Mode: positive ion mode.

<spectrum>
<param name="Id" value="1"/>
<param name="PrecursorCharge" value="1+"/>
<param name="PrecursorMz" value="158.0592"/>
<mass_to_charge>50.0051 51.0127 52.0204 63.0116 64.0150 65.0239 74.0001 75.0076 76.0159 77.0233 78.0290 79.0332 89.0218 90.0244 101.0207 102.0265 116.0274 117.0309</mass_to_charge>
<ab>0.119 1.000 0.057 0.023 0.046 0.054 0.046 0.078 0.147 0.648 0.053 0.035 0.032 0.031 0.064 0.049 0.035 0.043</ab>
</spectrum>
Tentative composition C10H8NO+. This scan alone may not settle the call. Much of the strong signal is not assigned to this ion. tR 46 s.

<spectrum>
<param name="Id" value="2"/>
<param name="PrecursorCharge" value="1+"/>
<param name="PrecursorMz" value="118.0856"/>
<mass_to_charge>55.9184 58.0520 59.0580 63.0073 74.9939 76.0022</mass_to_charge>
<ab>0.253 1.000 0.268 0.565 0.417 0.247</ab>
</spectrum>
Tentative composition C5H12NO2+. Much of the strong signal is not assigned to this ion. tR 47 s.

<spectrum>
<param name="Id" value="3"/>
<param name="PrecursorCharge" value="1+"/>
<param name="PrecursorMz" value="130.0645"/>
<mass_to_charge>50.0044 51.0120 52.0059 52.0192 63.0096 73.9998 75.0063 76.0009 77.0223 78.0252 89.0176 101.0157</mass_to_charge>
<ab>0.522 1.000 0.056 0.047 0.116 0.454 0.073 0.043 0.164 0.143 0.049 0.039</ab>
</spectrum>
Tentative composition C9H8N+. Much of the strong signal is not assigned to this ion. tR 47 s.

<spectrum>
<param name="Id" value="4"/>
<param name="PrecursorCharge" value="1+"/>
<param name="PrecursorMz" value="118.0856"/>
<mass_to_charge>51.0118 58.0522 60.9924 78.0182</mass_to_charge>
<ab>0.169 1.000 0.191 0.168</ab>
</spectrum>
Tentative composition C5H12NO2+. Much of the strong signal is not assigned to this ion. tR 48 s.

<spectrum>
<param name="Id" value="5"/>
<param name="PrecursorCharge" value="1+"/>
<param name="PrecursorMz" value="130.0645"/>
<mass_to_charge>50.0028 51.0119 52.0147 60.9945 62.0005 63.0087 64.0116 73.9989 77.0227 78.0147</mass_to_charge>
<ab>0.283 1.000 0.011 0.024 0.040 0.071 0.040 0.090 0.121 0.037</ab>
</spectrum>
Composition C9H8N+; not identified further. This scan alone may not settle the call. Much of the strong signal is not assigned to this ion. tR 48 s.

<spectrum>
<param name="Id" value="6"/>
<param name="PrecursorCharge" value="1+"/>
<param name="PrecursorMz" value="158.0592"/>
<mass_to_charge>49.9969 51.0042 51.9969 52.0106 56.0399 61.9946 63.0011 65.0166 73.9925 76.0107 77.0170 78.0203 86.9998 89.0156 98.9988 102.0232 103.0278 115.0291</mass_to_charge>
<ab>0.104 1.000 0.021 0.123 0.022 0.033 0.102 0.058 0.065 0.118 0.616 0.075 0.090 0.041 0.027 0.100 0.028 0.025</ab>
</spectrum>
Tentative composition C10H8NO+. This scan alone may not settle the call. Much of the strong signal is not assigned to this ion. tR 49 s.

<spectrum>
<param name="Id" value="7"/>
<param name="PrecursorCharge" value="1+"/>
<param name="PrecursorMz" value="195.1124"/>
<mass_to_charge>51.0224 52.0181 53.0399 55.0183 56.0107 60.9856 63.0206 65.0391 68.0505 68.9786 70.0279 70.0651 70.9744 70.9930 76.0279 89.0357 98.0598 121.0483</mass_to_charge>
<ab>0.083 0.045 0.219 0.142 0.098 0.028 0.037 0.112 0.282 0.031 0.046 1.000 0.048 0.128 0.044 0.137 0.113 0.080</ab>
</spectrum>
Tentatively O=C1C2CCCN2C(=O)C2CCCN12 or a related isomer (C10H14N2O2, [M+H]+). Confidence 0.58. tR 52 s.
Fragment ions: 51.0224 = C4H3+ loss of C6H12N2O2 | 52.0181 = C3H2N+ loss of C7H13NO2 | 53.0399 = C4H5+ loss of C6H10N2O2 | 55.0183 = C3H3O+ loss of C7H12N2O | 65.0391 = C5H5+ loss of C5H10N2O2 | 68.0505 = C4H6N+ loss of C6H9NO2 | 70.0279 = C3H4NO+ loss of C7H11NO | 70.0651 = C4H8N+ loss of C6H7NO2 | 89.0357 = C2H5N2O2+ loss of C8H10 | 98.0598 = C5H8NO+ loss of C5H7NO
Possible structures for C10H14N2O2 [M+H]+ (probability): 0.58 O=C1C2CCCN2C(=O)C2CCCN12 | 0.04 C=CCC1NC(=O)C2CCCN2C1=O | 0.38 something else

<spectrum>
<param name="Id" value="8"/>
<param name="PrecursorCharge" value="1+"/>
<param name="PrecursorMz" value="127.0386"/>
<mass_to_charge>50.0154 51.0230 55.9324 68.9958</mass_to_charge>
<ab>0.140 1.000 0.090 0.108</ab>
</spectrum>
Composition C6H7O3+; not identified further. This scan alone may not settle the call. Confidence 0.98. tR 52 s.
Fragment ions: 51.0230 = C4H3+ loss of C2H4O3 | 68.9958 = C3HO2+ loss of C3H6O

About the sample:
Organism: Antarctic bacteria
Mass spectrometer: Agilent QTOF
Study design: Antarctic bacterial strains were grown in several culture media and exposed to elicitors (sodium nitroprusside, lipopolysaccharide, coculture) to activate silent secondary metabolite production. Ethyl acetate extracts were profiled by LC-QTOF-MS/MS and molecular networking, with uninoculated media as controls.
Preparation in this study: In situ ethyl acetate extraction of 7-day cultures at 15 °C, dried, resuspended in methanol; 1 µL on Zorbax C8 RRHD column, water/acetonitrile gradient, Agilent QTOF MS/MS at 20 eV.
This injection: medium: IMA
Title: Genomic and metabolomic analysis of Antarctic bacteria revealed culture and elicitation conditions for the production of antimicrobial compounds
